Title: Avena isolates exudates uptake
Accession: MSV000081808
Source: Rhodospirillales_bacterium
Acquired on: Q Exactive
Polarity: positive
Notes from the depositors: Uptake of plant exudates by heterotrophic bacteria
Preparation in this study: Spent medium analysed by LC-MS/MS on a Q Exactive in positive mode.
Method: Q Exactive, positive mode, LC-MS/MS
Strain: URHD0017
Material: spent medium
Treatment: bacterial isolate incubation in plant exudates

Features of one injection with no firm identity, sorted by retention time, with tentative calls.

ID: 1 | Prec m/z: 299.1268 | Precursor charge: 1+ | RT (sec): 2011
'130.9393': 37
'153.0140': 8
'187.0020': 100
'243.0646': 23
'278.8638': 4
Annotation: Not annotated.

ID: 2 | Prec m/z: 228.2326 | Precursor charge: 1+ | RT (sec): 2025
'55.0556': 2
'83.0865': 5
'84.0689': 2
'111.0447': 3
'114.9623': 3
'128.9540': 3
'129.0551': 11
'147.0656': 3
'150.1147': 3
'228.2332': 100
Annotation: Low-mass fragments fit 83.0865 C6H11+.

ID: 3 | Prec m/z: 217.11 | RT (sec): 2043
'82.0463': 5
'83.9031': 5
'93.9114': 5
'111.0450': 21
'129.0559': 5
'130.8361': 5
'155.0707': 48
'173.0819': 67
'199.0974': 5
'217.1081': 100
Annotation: Not annotated.

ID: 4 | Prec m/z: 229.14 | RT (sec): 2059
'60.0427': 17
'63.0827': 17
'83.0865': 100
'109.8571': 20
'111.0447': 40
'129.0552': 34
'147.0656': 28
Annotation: Not annotated.

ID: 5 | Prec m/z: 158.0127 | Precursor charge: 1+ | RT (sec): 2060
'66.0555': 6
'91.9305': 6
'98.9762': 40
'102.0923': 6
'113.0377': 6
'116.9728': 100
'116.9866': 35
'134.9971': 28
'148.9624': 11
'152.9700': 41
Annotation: Reads as inorganic or metal-containing ion. (p = 0.80)

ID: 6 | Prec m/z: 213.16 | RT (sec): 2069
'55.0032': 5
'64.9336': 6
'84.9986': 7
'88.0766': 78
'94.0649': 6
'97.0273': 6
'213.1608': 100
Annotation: Low-mass fragments fit 94.0649 C6H8N+, 88.0766 C4H10NO+.

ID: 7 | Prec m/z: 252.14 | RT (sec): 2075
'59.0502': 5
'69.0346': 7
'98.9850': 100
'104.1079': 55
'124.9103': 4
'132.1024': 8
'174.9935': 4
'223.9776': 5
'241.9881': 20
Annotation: Low-mass fragments fit 132.1024 C6H14NO2+, 104.1079 C5H14NO+. Possible markers: 104.1079 (choline).

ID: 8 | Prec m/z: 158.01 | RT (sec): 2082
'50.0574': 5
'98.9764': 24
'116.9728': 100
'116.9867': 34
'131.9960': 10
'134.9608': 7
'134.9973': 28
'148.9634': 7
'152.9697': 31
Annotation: Reads as inorganic or metal-containing ion. (p = 0.80)

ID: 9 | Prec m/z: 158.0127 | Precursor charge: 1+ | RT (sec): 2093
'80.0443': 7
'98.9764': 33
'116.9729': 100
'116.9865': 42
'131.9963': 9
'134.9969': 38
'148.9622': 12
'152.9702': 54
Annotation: Reads as inorganic or metal-containing ion. (p = 0.80)

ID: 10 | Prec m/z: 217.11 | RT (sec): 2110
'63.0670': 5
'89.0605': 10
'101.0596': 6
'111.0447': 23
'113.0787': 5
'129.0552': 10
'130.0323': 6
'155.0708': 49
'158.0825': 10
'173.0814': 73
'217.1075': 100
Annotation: Unassigned.

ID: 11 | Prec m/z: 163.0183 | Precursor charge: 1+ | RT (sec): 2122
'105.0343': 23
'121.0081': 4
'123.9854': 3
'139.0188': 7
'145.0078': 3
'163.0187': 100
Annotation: No annotation.

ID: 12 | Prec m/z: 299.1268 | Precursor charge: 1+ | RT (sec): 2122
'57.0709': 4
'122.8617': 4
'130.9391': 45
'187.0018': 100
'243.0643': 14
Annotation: Unassigned.

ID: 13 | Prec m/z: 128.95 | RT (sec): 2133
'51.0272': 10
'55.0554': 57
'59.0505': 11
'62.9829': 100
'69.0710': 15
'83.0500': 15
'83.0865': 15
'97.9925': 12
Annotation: No confident match or formula.

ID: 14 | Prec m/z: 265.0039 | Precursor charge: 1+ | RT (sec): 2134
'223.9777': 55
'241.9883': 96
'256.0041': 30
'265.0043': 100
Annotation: Reads as iron adduct ion (FeC10H11NO4+). (p = 0.57)

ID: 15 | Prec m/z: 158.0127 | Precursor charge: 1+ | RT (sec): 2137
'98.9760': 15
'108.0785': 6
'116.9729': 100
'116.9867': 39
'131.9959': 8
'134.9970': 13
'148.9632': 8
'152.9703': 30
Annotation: Reads as inorganic or metal-containing ion. (p = 0.80)
